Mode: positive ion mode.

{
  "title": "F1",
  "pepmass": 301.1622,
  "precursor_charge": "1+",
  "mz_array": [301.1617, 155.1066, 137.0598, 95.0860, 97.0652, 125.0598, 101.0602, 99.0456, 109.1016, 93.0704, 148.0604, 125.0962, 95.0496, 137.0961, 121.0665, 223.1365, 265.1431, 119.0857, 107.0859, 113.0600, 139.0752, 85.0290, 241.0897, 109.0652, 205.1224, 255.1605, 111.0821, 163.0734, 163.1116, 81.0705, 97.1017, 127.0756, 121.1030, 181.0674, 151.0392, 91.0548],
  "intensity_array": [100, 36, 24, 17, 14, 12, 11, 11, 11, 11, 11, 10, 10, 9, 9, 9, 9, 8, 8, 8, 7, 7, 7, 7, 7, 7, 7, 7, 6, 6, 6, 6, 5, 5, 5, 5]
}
Low-mass fragments fit 163.1116 C11H15O+, 137.0961 C9H13O+, 125.0962 C8H13O+, 119.0857 C9H11+, 109.1016 C8H13+, 109.0652 C7H9O+, 107.0859 C8H11+, 101.0602 C5H9O2+, 97.1017 C7H13+, 97.0652 C6H9O+, 95.0860 C7H11+, 95.0496 C6H7O+, 93.0704 C7H9+, 91.0548 C7H7+, 85.0290 C4H5O2+, 81.0705 C6H9+. No formula scored well. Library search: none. Eluted at 183 s.

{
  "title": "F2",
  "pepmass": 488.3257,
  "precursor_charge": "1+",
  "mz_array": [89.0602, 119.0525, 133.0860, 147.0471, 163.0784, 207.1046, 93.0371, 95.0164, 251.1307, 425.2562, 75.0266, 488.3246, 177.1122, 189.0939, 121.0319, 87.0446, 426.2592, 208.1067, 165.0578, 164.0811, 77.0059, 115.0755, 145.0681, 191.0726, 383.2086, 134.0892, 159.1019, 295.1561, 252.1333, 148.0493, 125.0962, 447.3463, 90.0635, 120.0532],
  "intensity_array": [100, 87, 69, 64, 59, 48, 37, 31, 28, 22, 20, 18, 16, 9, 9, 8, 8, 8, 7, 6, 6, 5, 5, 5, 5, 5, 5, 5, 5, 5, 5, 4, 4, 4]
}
Low-mass fragments fit 159.1019 C8H15O3+, 133.0860 C6H13O3+, 115.0755 C6H11O2+, 89.0602 C4H9O2+, 87.0446 C4H7O2+. Possible markers: 133.0860 (polyethylene glycol unit), 89.0602 (polyethylene glycol unit). No formula scored well. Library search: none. Eluted at 184 s.

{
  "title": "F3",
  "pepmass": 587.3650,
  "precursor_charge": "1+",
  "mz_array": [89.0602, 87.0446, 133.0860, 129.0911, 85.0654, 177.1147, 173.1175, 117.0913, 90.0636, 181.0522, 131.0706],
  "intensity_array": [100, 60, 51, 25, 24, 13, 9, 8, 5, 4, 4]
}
Best ion formula, uncertain: C27H55O13+. Another ion of the same compound would help confirm this. Confidence 0.72. Eluted at 184 s.
Fragment ions: 85.0654: C5H9O+ | 87.0446: C4H7O2+ | 89.0602: C4H9O2+ | 117.0913: C6H13O2+ | 129.0911: C7H13O2+ | 131.0706: C6H11O3+ | 133.0860: C6H13O3+ | 173.1175: C9H17O3+

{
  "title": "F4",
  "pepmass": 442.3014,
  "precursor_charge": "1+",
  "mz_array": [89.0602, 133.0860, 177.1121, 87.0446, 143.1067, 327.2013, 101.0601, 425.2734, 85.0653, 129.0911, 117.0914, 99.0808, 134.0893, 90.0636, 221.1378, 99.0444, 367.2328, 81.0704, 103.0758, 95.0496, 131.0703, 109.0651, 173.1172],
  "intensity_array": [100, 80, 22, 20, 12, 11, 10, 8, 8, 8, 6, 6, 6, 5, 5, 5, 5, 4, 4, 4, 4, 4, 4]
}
Best ion formula, uncertain: C20H44NO9+. Confidence 0.58. Eluted at 185 s.
Fragment ions: 81.0704: C6H9+ | 85.0653: C5H9O+ | 87.0446: C4H7O2+ | 89.0602: C4H9O2+ | 95.0496: C6H7O+ | 99.0444: C5H7O2+ | 99.0808: C6H11O+ | 101.0601: C5H9O2+ | 103.0758: C5H11O2+ | 109.0651: C7H9O+ | 117.0914: C6H13O2+ | 129.0911: C7H13O2+ | 131.0703: C6H11O3+ | 133.0860: C6H13O3+ | 143.1067: C8H15O2+ | 173.1172: C9H17O3+ | 177.1121: C8H17O4+ | 221.1378: C10H21O5+ | 327.2013: C14H31O8+ | 367.2328: C17H35O8+ (C3H9NO lost) | 425.2734: C20H41O9+ (NH3 lost)

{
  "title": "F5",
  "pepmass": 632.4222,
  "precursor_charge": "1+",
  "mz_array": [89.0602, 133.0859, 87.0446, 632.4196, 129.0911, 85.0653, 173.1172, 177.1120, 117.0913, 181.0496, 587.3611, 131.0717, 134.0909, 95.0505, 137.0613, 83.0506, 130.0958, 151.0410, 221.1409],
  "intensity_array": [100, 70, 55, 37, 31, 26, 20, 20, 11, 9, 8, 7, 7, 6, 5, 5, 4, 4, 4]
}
Low-mass fragments fit 173.1172 C9H17O3+, 133.0859 C6H13O3+, 129.0911 C7H13O2+, 117.0913 C6H13O2+, 89.0602 C4H9O2+, 87.0446 C4H7O2+, 85.0653 C5H9O+. Possible markers: 133.0859 (polyethylene glycol unit), 89.0602 (polyethylene glycol unit). No formula scored well. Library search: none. Eluted at 185 s.

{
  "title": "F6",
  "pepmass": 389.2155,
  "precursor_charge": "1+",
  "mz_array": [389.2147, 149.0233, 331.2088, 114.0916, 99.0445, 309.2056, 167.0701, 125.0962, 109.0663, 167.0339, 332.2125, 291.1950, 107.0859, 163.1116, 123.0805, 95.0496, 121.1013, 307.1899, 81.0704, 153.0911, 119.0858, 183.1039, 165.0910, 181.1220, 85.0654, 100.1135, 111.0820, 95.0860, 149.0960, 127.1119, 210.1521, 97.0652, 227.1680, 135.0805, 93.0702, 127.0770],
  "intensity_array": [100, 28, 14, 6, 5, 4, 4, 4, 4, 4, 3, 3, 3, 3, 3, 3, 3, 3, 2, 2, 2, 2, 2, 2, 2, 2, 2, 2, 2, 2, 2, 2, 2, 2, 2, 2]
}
Low-mass fragments fit 163.1116 C11H15O+, 149.0960 C10H13O+, 135.0805 C9H11O+, 127.1119 C8H15O+, 125.0962 C8H13O+, 123.0805 C8H11O+, 121.1013 C9H13+, 119.0858 C9H11+, 114.0916 C6H12NO+, 107.0859 C8H11+, 99.0445 C5H7O2+, 97.0652 C6H9O+, 95.0860 C7H11+, 95.0496 C6H7O+, 93.0702 C7H9+, 85.0654 C5H9O+, 81.0704 C6H9+. No formula scored well. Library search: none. Eluted at 185 s.

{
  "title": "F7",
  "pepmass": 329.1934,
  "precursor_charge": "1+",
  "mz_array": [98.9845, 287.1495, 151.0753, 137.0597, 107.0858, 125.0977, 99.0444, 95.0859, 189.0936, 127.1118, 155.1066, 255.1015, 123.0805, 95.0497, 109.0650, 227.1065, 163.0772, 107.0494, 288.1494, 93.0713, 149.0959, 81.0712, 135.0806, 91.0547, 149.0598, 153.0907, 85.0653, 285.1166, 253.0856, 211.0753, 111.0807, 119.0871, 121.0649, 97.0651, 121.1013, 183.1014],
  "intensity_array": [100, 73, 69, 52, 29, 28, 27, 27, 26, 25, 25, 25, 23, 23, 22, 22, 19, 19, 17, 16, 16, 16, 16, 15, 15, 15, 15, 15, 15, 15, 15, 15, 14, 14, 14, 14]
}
Low-mass fragments fit 149.0959 C10H13O+, 135.0806 C9H11O+, 127.1118 C8H15O+, 123.0805 C8H11O+, 121.1013 C9H13+, 121.0649 C8H9O+, 111.0807 C7H11O+, 109.0650 C7H9O+, 107.0858 C8H11+, 107.0494 C7H7O+, 99.0444 C5H7O2+, 97.0651 C6H9O+, 95.0859 C7H11+, 95.0497 C6H7O+, 91.0547 C7H7+, 85.0653 C5H9O+. Possible markers: 91.0547 (benzyl or tropylium). No formula scored well. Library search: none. Eluted at 187 s.

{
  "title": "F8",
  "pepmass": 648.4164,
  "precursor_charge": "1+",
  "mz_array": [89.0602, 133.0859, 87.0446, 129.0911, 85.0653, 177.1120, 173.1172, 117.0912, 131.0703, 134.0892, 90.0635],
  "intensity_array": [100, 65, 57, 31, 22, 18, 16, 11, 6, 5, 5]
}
[M+NH4]+ of C29H58O14; best candidate, uncertain: C=CCOCCOCCOCCOCCOCCOCCOCCOCCOCCOCCOCCOCCOCCO. Class: Organooxygen compounds. Confidence 0.50. Eluted at 187 s.
Structure candidates for C29H58O14 [M+NH4]+, most likely first: C=CCOCCOCCOCCOCCOCCOCCOCCOCCOCCOCCOCCOCCOCCO 0.50 | C=C(C)OCCOCCOCCOCCOCCOCCOCCOCCOCCOCCOCCOCCOCCO (in silico) 0.03 | something else 0.47
Fragment ions: 85.0653: C5H9O+ | 87.0446: C4H7O2+ | 89.0602: C4H9O2+ | 117.0912: C6H13O2+ | 129.0911: C7H13O2+ | 131.0703: C6H11O3+ | 133.0859: C6H13O3+ | 173.1172: C9H17O3+ | 177.1120: C8H17O4+

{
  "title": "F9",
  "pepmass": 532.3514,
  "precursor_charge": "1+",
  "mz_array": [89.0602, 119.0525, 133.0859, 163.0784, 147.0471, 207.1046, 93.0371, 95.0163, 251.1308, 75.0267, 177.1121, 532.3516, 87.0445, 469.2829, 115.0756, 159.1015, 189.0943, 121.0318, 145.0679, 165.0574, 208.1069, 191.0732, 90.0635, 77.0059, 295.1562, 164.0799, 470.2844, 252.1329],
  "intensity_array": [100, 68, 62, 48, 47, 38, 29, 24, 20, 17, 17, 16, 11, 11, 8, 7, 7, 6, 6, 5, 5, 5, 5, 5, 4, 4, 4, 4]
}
Low-mass fragments fit 159.1015 C8H15O3+, 133.0859 C6H13O3+, 115.0756 C6H11O2+, 89.0602 C4H9O2+, 87.0445 C4H7O2+. Possible markers: 133.0859 (polyethylene glycol unit), 89.0602 (polyethylene glycol unit). No formula scored well. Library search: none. Eluted at 188 s.

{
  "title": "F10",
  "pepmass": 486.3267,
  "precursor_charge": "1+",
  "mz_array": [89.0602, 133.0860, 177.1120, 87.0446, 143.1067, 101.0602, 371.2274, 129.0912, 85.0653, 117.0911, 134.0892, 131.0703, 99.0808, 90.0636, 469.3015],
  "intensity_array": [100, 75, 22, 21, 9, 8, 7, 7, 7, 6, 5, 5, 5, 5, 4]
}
C22H48NO10+; most likely C22H44O10 as [M+NH4]+. No structure assigned. Class: Organooxygen compounds. Confidence 0.72. Eluted at 189 s.
Fragment ions: 85.0653: C5H9O+ | 87.0446: C4H7O2+ | 89.0602: C4H9O2+ | 99.0808: C6H11O+ | 101.0602: C5H9O2+ | 117.0911: C6H13O2+ | 129.0912: C7H13O2+ | 131.0703: C6H11O3+ | 133.0860: C6H13O3+ | 143.1067: C8H15O2+ | 177.1120: C8H17O4+ | 371.2274: C16H35O9+ | 469.3015: C22H45O10+ (NH3 lost)

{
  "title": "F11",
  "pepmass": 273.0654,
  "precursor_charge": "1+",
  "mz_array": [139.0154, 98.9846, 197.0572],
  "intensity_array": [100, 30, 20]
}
Formula candidates: C14H15ClNaO2+, score 0.16. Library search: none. Eluted at 189 s.

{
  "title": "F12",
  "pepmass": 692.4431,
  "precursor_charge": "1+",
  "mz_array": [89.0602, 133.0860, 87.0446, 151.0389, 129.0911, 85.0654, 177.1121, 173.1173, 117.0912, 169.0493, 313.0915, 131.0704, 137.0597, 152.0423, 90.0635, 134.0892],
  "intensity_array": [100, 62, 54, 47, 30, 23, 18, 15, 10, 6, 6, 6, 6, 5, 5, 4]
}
C31H66NO15+; most likely C31H62O15 as [M+NH4]+. No structure assigned. Confidence 0.82. Eluted at 190 s.
Structure candidates for C31H62O15 [M+NH4]+, most likely first: C=CCOCCOCCOCCOCCOCCOCCOCCOCCOCCOCCOCCOCCOCCOCCO 0.37 | C=C(C)OCCOCCOCCOCCOCCOCCOCCOCCOCCOCCOCCOCCOCCOCCO (in silico) 0.03 | something else 0.60
Fragment ions: 85.0654: C5H9O+ | 87.0446: C4H7O2+ | 89.0602: C4H9O2+ | 117.0912: C6H13O2+ | 129.0911: C7H13O2+ | 131.0704: C6H11O3+ | 133.0860: C6H13O3+ | 137.0597: C8H9O2+ | 151.0389: C8H7O3+ | 169.0493: C8H9O4+ | 173.1173: C9H17O3+ | 177.1121: C8H17O4+ | 313.0915: C14H17O8+

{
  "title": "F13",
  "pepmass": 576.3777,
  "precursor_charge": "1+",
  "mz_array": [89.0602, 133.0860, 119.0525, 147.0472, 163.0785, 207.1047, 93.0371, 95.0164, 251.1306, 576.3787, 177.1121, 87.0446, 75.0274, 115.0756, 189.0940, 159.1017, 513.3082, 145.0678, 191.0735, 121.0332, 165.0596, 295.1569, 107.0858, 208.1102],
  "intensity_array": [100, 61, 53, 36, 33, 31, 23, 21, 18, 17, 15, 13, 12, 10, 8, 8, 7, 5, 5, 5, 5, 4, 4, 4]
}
Low-mass fragments fit 159.1017 C8H15O3+, 133.0860 C6H13O3+, 115.0756 C6H11O2+, 89.0602 C4H9O2+, 87.0446 C4H7O2+. Possible markers: 133.0860 (polyethylene glycol unit), 89.0602 (polyethylene glycol unit). No formula scored well. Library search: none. Eluted at 191 s.

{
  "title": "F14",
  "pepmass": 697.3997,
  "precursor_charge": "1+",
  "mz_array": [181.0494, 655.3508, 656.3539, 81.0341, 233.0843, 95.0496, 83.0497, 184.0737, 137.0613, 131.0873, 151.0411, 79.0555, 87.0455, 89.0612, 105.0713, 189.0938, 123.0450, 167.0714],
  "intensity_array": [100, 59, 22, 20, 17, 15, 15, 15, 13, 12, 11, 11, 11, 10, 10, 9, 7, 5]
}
C31H62NaO15+; most likely C31H62O15 as [M+Na]+. No structure assigned. Another ion of the same compound would help confirm this. Confidence 0.71. Eluted at 192 s.
Fragment ions: 81.0341: C5H5O+ | 83.0497: C5H7O+ | 95.0496: C6H7O+ | 123.0450: C7H7O2+ | 181.0494: C9H9O4+ | 184.0737: C9H12O4+• | 655.3508: C28H56NaO15+ (C3H6 lost)

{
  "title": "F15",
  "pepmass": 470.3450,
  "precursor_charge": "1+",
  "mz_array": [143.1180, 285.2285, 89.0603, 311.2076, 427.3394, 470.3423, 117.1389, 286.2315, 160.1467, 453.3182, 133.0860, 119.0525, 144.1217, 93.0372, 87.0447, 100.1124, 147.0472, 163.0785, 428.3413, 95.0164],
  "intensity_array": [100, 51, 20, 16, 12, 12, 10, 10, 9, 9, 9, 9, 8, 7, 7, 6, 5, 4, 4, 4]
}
Losses from the precursor: HNCO to 427.3394. Low-mass fragments fit 143.1180 C7H15N2O+, 133.0860 C6H13O3+, 117.1389 C6H17N2+, 100.1124 C6H14N+, 89.0603 C4H9O2+. Possible markers: 89.0603 (polyethylene glycol unit). Formula candidates: C22H44N7O4+, score 0.46. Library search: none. Eluted at 192 s.

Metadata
Source given for the study: Bike
MS platform: Q Exactive
Study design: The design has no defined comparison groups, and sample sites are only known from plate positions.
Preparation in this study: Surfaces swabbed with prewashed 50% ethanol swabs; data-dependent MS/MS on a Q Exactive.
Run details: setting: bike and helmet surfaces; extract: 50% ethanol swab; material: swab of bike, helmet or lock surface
Data set: Wide MS Course Human Habitat Group 1
